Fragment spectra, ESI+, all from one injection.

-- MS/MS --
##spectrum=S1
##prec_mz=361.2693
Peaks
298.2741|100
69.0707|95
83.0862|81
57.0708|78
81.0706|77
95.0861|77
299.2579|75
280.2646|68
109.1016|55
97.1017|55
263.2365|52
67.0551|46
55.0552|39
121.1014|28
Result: Small ions: 121.1014 C9H13+, 109.1016 C8H13+, 97.1017 C7H13+, 95.0861 C7H11+, 83.0862 C6H11+, 81.0706 C6H9+. Energy setting: 27.5.

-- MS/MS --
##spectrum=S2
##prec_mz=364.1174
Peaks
334.0706|100 (C19H12NO5+ loss of C2H6)
364.1176|79 (precursor)
349.0944|39 (C20H15NO5+•)
348.0864|5 (C20H14NO5+ loss of CH4)
320.0914|3
121.0652|3
Result: C21H18NO5+; most likely C21H17NO5 as [M+H]+. No structure assigned. (p = 0.86). Energy setting: 27.5.
Candidates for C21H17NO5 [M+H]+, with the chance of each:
  0.05 6,7,10-trimethoxy-2-pyridin-3-ylbenzo[h]chromen-4-one, COc1ccc(OC)c2c1c(OC)cc1c(=O)cc(-c3cccnc3)oc12
  0.04 6,7,10-trimethoxy-2-pyridin-4-ylbenzo[h]chromen-4-one, COc1ccc(OC)c2c1c(OC)cc1c(=O)cc(-c3ccncc3)oc12
  0.04 1,2,6-trimethoxy-[1,3]benzodioxolo[5,6-c]phenanthridine, COc1ccc2c(cnc3c4cc5c(cc4c(OC)cc23)OCO5)c1OC
  0.87 not listed

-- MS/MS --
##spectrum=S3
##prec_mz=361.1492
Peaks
101.0602|100 (C5H9O2+)
83.0499|97 (C5H7O+)
99.0446|71 (C5H7O2+)
71.0500|48 (C4H7O+)
55.0552|28 (C4H7+)
147.0653|25 (C6H11O4+)
127.0392|11 (C6H7O3+)
129.0548|11 (C6H9O3+)
81.0342|11 (C5H5O+)
85.0291|10 (C4H5O2+)
53.0395|9 (C4H5+)
97.0291|9 (C5H5O2+)
69.0343|9 (C4H5O+)
109.0288|4 (C6H5O2+)
Result: C16H25O9+; most likely C16H24O9 as [M+H]+. No structure assigned. (p = 0.81). Energy setting: 27.5.

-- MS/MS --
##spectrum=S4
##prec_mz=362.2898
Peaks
109.1016|100 (C8H13+)
187.1327|94 (C10H19O3+ loss of C9H21NO2)
173.1175|78 (C9H17O3+ loss of C10H23NO2)
67.0551|69 (C5H7+)
309.2420|47 (C19H33O3+ loss of 2 H2O + NH3)
125.0963|43 (C8H13O+)
81.0706|42 (C6H9+)
277.2169|40 (C18H29O2+ loss of CH11NO3)
97.1016|39 (C7H13+)
203.1281|33 (C10H19O4+ loss of C9H21NO)
155.1068|30 (C9H15O2+)
93.0704|25 (C7H9+)
107.0860|25 (C8H11+)
71.0862|22 (C5H11+)
Result: C19H40NO5+; most likely C19H36O5 as [M+NH4]+. No structure assigned. Likely class: Fatty Acyls. (p = 0.98). Energy setting: 27.5.

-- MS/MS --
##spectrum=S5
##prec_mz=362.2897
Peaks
71.0499|100 (C4H7O+)
173.1174|62 (C9H17O3+ loss of C10H23NO2)
155.1430|61 (C10H19O+)
67.0550|41 (C5H7+)
81.0707|40 (C6H9+)
109.1017|38 (C8H13+)
155.1067|20 (C9H15O2+)
125.0963|19 (C8H13O+)
97.1018|19 (C7H13+)
277.2150|15
189.1123|14 (C9H17O4+ loss of C10H23NO)
123.1173|14 (C9H15+)
227.1639|12
95.0862|8 (C7H11+)
Result: Tentatively the lipid FA 19:1;O3 (C19H36O5, [M+NH4]+). (p = 0.66). Energy setting: 27.5.

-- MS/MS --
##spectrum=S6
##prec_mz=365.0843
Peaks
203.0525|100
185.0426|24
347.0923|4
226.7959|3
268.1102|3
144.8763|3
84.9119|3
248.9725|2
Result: Formula candidates: C21H17O4S+ (66% of fragment height); C15H18NaO9+ (59% of fragment height). If right, neutral C21H16O4S, [M+H]+. Under C21H17O4S+: assigned ions: 203.0525 C12H11OS+, 185.0426 C12H9S+. Energy setting: 27.5.

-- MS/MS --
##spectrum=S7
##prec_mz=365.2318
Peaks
365.2316|100 (precursor)
57.0344|42 (C3H5O+)
81.0705|38 (C6H9+)
291.1947|37 (C18H27O3+ loss of C3H6O2)
127.0754|28 (C7H11O2+)
67.0551|24 (C5H7+)
95.0860|24 (C7H11+)
109.0650|20 (C7H9O+)
347.2573|19
93.0704|18 (C7H9+)
107.0860|16 (C8H11+)
105.0703|16 (C8H9+)
79.0549|15 (C6H7+)
119.0859|15 (C9H11+)
Result: Best ion formula, uncertain: C21H33O5+. (p = 0.78). Energy setting: 27.5.

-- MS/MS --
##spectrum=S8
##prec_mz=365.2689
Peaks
291.1952|100 (C18H27O3+ loss of C4H10O)
69.0707|79 (C5H9+)
347.2580|73 (C22H35O3+ loss of H2O)
365.2707|54 (precursor)
107.0858|45 (C8H11+)
223.1332|44 (C13H19O3+ loss of C9H18O)
67.0551|41 (C5H7+)
93.0704|40 (C7H9+)
57.0709|39 (C4H9+)
79.0550|39 (C6H7+)
55.0552|35 (C4H7+)
81.0707|29 (C6H9+)
119.0856|26 (C9H11+)
167.1432|26 (C11H19O+ loss of C11H18O3)
Result: C22H37O4+; most likely C22H36O4 as [M+H]+. No structure assigned. (p = 0.84). Energy setting: 27.5.

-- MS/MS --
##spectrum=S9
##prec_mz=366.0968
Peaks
366.0966|100 (precursor)
351.0727|11 (C19H13NO6+•)
322.0709|7 (C18H12NO5+ loss of C2H4O)
338.1015|6 (C19H16NO5+ loss of CO)
336.0494|6 (C18H10NO6+ loss of C2H6)
323.0783|5 (C18H13NO5+•)
350.0658|4 (C19H12NO6+ loss of CH4)
333.0634|3 (C19H11NO5+•)
336.0860|3 (C19H14NO5+ loss of CH2O)
190.0497|2 (C10H8NO3+ loss of C10H8O3)
306.0781|2
348.0853|2
305.0663|2
308.0586|1
Result: C20H16NO6+; most likely C20H15NO6 as [M+H]+. No structure assigned. (p = 0.85). Energy setting: 27.5.

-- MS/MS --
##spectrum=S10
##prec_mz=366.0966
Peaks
366.0963|100 (precursor)
348.0864|32 (C20H14NO5+ loss of H2O)
319.0649|27
357.0915|20
333.0623|17 (C19H11NO5+•)
305.0681|16 (C18H11NO4+•)
190.0496|10 (C10H8NO3+ loss of C10H8O3)
322.0709|9 (C18H12NO5+ loss of C2H4O)
326.0732|8
336.0492|8 (C18H10NO6+ loss of C2H6)
351.0713|7
338.1020|6 (C19H16NO5+ loss of CO)
325.0641|6
291.0681|4
Result: C20H16NO6+; most likely C20H15NO6 as [M+H]+. No structure assigned. (p = 0.83). Energy setting: 27.5.

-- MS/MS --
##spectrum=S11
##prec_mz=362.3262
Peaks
362.3263|100 (precursor)
300.2896|78 (C18H38NO2+ loss of C2H6O2)
132.1020|14 (C6H14NO2+)
146.1176|14 (C7H16NO2+)
70.0659|10 (C4H8N+)
256.2623|6
212.2372|3 (C14H30N+ loss of C6H14O4)
86.0970|3
88.0764|3
72.0817|2
57.0707|2
Result: [M+H]+ of C20H43NO4; a weak lead is CCCCCCCCCCCCN(CCOCCO)CCOCCO or something close to it. Likely class: Organonitrogen compounds. (p = 0.64). Energy setting: 27.5.
Candidates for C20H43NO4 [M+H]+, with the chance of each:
  0.64 CCCCCCCCCCCCN(CCOCCO)CCOCCO
  0.36 not listed

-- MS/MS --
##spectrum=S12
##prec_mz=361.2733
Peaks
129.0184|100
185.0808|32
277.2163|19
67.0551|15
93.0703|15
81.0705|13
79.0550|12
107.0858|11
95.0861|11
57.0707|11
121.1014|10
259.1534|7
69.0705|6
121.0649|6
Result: Composition C23H37O3+; not identified further. Energy setting: 27.5.

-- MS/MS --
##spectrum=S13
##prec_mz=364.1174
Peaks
334.0707|100 (C19H12NO5+ loss of C2H6)
364.1178|69 (precursor)
349.0944|41 (C20H15NO5+•)
348.0861|4 (C20H14NO5+ loss of CH4)
306.0763|4
320.0921|4
303.0895|3
305.0666|2
Result: C21H18NO5+; most likely C21H17NO5 as [M+H]+. No structure assigned. (p = 0.86). Energy setting: 27.5.
Candidates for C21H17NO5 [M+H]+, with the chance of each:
  0.05 6,7,10-trimethoxy-2-pyridin-3-ylbenzo[h]chromen-4-one, COc1ccc(OC)c2c1c(OC)cc1c(=O)cc(-c3cccnc3)oc12
  0.04 6,7,10-trimethoxy-2-pyridin-4-ylbenzo[h]chromen-4-one, COc1ccc(OC)c2c1c(OC)cc1c(=O)cc(-c3ccncc3)oc12
  0.04 1,2,6-trimethoxy-[1,3]benzodioxolo[5,6-c]phenanthridine, COc1ccc2c(cnc3c4cc5c(cc4c(OC)cc23)OCO5)c1OC
  0.87 not listed

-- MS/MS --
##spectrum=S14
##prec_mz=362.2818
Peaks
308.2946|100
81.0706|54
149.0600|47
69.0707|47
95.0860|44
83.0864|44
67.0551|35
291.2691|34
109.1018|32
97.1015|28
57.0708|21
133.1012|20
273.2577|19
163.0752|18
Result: Small ions: 133.1012 C10H13+, 109.1018 C8H13+, 97.1015 C7H13+, 95.0860 C7H11+, 81.0706 C6H9+. Energy setting: 27.5.

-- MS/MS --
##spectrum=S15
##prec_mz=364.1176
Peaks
334.0707|100 (C19H12NO5+ loss of C2H6)
364.1173|75 (precursor)
349.0939|41 (C20H15NO5+•)
320.0919|6 (C19H14NO4+ loss of C2H4O)
348.0842|5
334.1048|4
294.0950|3
306.0757|3
349.1305|3
303.0895|3
331.1209|3
Result: C21H18NO5+; most likely C21H17NO5 as [M+H]+. No structure assigned. (p = 0.86). Energy setting: 27.5.
Candidates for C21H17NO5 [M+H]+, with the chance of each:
  0.05 6,7,10-trimethoxy-2-pyridin-3-ylbenzo[h]chromen-4-one, COc1ccc(OC)c2c1c(OC)cc1c(=O)cc(-c3cccnc3)oc12
  0.04 6,7,10-trimethoxy-2-pyridin-4-ylbenzo[h]chromen-4-one, COc1ccc(OC)c2c1c(OC)cc1c(=O)cc(-c3ccncc3)oc12
  0.04 1,2,6-trimethoxy-[1,3]benzodioxolo[5,6-c]phenanthridine, COc1ccc2c(cnc3c4cc5c(cc4c(OC)cc23)OCO5)c1OC
  0.87 not listed

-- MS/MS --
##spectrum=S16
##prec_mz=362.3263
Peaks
362.3266|100 (precursor)
300.2896|79 (C18H38NO2+ loss of C2H6O2)
132.1022|14 (C6H14NO2+)
146.1177|12 (C7H16NO2+)
70.0660|10 (C4H8N+)
256.2633|4 (C16H34NO+ loss of C4H10O3)
57.0708|4 (C4H9+)
86.0972|3 (C5H12N+)
84.0813|3
88.0764|2
Result: [M+H]+ of C20H43NO4; a weak lead is CCCCCCCCCCCCN(CCOCCO)CCOCCO or something close to it. Likely class: Organonitrogen compounds. (p = 0.64). Energy setting: 27.5.
Candidates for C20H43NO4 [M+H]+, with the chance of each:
  0.64 CCCCCCCCCCCCN(CCOCCO)CCOCCO
  0.36 not listed

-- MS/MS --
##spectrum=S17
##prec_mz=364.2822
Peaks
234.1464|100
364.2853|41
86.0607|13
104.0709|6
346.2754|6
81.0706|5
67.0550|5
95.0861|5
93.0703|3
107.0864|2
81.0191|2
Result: Formula candidates: C20H39NNaO3+ (66% of fragment height). Small ions: 104.0709 C4H10NO2+, 86.0607 C4H8NO+, 81.0706 C6H9+. Energy setting: 27.5.

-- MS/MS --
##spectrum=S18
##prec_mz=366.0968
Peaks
366.0970|100 (precursor)
351.0735|91 (C19H13NO6+•)
336.0503|73 (C18H10NO6+ loss of C2H6)
336.1180|12
190.0499|9 (C10H8NO3+ loss of C10H8O3)
294.0760|8 (C17H12NO4+ loss of C3H4O2)
264.0653|7 (C16H10NO3+ loss of C4H6O3)
322.0718|6 (C18H12NO5+ loss of C2H4O)
333.1354|6
332.1281|6
308.0549|5 (C17H10NO5+ loss of C3H6O)
265.0729|4
218.0451|4 (C11H8NO4+ loss of C9H8O2)
322.1431|4
Result: C20H16NO6+; most likely C20H15NO6 as [M+H]+. No structure assigned. (p = 0.85). Energy setting: 27.5.

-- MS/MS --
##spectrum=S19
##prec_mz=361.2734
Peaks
83.0499|100 (C5H7O+)
55.0552|43 (C4H7+)
277.2163|32 (C18H29O2+ loss of C5H8O)
67.0551|26 (C5H7+)
81.0706|25 (C6H9+)
93.0704|25 (C7H9+)
107.0860|22 (C8H11+)
79.0549|21 (C6H7+)
81.0343|19 (C5H5O+)
69.0707|18 (C5H9+)
95.0861|16 (C7H11+)
91.0548|15 (C7H7+)
105.0701|14 (C8H9+)
121.1014|14 (C9H13+)
Result: C23H37O3+; most likely C23H36O3 as [M+H]+. No structure assigned. (p = 0.72). Energy setting: 27.5.

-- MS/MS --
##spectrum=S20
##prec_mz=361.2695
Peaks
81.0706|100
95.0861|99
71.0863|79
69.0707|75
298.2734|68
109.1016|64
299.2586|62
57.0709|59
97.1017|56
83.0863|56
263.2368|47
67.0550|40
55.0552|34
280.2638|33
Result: Small ions: 109.1016 C8H13+, 97.1017 C7H13+, 95.0861 C7H11+, 83.0863 C6H11+, 81.0706 C6H9+. Energy setting: 27.5.

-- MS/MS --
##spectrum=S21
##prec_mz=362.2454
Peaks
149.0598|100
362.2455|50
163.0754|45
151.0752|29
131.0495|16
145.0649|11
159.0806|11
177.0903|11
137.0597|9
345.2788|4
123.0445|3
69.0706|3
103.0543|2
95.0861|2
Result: Formula candidates: C18H37NO4P+ (86% of fragment height). If right, neutral C18H36NO4P, [M+H]+. Under C18H37NO4P+: peaks explained: 159.0806 C11H11O+, 145.0649 C10H9O+, 131.0495 C9H7O+. Energy setting: 27.5.

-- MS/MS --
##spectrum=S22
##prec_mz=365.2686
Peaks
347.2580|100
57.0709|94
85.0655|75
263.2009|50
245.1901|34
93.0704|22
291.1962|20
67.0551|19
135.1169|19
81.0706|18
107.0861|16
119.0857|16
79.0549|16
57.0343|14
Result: Precursor loses H2O to 347.2580. Small ions: 135.1169 C10H15+, 119.0857 C9H11+, 107.0861 C8H11+, 93.0704 C7H9+, 85.0655 C5H9O+, 81.0706 C6H9+, 79.0549 C6H7+. Energy setting: 27.5.

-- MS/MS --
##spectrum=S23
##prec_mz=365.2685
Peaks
365.2690|100 (precursor)
347.2580|79 (C22H35O3+ loss of H2O)
57.0709|70 (C4H9+)
85.0656|51 (C5H9O+)
263.2011|37 (C17H27O2+ loss of C5H10O2)
81.0706|25 (C6H9+)
69.0706|23 (C5H9+)
107.0857|13 (C8H11+)
95.0858|12 (C7H11+)
119.0854|10 (C9H11+)
109.0652|10 (C7H9O+)
93.0703|10 (C7H9+)
121.1011|8 (C9H13+)
67.0551|8 (C5H7+)
Result: C22H37O4+; most likely C22H36O4 as [M+H]+. No structure assigned. (p = 0.89). Energy setting: 27.5.

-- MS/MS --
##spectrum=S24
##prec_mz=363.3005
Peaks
363.2997|100 (precursor)
123.0808|8 (C8H11O+)
109.0763|7 (C6H9N2+)
167.1544|6 (C10H19N2+ loss of C12H20O2)
253.1908|6 (C14H25N2O2+ loss of C8H14)
331.2735|6 (C21H35N2O+ loss of CH4O)
69.0707|5 (C5H9+)
81.0707|4 (C6H9+)
95.0860|4 (C7H11+)
67.0552|4 (C5H7+)
166.1469|4
165.1392|3 (C10H17N2+ loss of C12H22O2)
179.1429|3 (C12H19O+ loss of C10H20N2O)
140.1430|3 (C9H18N+)
Result: Best ion formula, uncertain: C22H39N2O2+. (p = 0.82). Energy setting: 27.5.

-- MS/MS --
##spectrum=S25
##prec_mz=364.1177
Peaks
334.0709|100 (C19H12NO5+ loss of C2H6)
364.1187|73 (precursor)
336.0866|60 (C19H14NO5+ loss of C2H4)
349.0943|38 (C20H15NO5+•)
320.0554|19 (C18H10NO5+ loss of C3H8)
321.0635|11 (C18H11NO5+•)
292.0604|10 (C17H10NO4+ loss of C4H8O)
98.9758|7
348.0879|5 (C20H14NO5+ loss of CH4)
167.0704|5 (C9H11O3+ loss of C12H7NO2)
158.9967|3
168.0739|3
306.0782|3
320.0911|3
Result: C21H18NO5+; most likely C21H17NO5 as [M+H]+. No structure assigned. (p = 0.79). Energy setting: 27.5.
Candidates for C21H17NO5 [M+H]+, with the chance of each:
  0.05 6,7,10-trimethoxy-2-pyridin-3-ylbenzo[h]chromen-4-one, COc1ccc(OC)c2c1c(OC)cc1c(=O)cc(-c3cccnc3)oc12
  0.04 6,7,10-trimethoxy-2-pyridin-4-ylbenzo[h]chromen-4-one, COc1ccc(OC)c2c1c(OC)cc1c(=O)cc(-c3ccncc3)oc12
  0.04 1,2,6-trimethoxy-[1,3]benzodioxolo[5,6-c]phenanthridine, COc1ccc2c(cnc3c4cc5c(cc4c(OC)cc23)OCO5)c1OC
  0.87 not listed

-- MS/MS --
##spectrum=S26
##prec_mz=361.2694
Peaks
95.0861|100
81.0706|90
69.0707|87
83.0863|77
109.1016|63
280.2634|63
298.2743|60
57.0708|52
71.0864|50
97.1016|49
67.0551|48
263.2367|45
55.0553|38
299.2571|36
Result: Small ions: 109.1016 C8H13+, 97.1016 C7H13+, 95.0861 C7H11+. Energy setting: 27.5.

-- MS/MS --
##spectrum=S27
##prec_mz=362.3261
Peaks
362.3260|100 (precursor)
300.2895|85 (C18H38NO2+ loss of C2H6O2)
146.1178|15 (C7H16NO2+)
132.1020|12 (C6H14NO2+)
256.2633|12 (C16H34NO+ loss of C4H10O3)
70.0659|9 (C4H8N+)
57.0707|4 (C4H9+)
88.0762|3
212.2371|2
Result: [M+H]+ of C20H43NO4; a weak lead is CCCCCCCCCCCCN(CCOCCO)CCOCCO or something close to it. Likely class: Organonitrogen compounds. (p = 0.64). Energy setting: 27.5.
Candidates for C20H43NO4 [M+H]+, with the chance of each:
  0.64 CCCCCCCCCCCCN(CCOCCO)CCOCCO
  0.36 not listed

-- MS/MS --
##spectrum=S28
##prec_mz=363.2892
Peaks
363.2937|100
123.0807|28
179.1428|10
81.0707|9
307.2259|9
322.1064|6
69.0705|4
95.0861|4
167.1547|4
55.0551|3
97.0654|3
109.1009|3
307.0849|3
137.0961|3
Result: Precursor loses C4H8 to 307.2259. Small ions: 137.0961 C9H13O+, 123.0807 C8H11O+, 109.1009 C8H13+, 97.0654 C6H9O+, 95.0861 C7H11+, 69.0705 C5H9+. Energy setting: 27.5.

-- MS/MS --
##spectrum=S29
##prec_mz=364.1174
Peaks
334.0706|100 (C19H12NO5+ loss of C2H6)
364.1176|79 (precursor)
349.0944|39 (C20H15NO5+•)
348.0864|5 (C20H14NO5+ loss of CH4)
320.0914|3
121.0652|3
Result: C21H18NO5+; most likely C21H17NO5 as [M+H]+. No structure assigned. (p = 0.86). Energy setting: 27.5.
Candidates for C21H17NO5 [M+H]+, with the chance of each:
  0.05 6,7,10-trimethoxy-2-pyridin-3-ylbenzo[h]chromen-4-one, COc1ccc(OC)c2c1c(OC)cc1c(=O)cc(-c3cccnc3)oc12
  0.04 6,7,10-trimethoxy-2-pyridin-4-ylbenzo[h]chromen-4-one, COc1ccc(OC)c2c1c(OC)cc1c(=O)cc(-c3ccncc3)oc12
  0.04 1,2,6-trimethoxy-[1,3]benzodioxolo[5,6-c]phenanthridine, COc1ccc2c(cnc3c4cc5c(cc4c(OC)cc23)OCO5)c1OC
  0.87 not listed

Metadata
Study organism: Coptis chinensis
Mass spectrometer: Q Exactive
Data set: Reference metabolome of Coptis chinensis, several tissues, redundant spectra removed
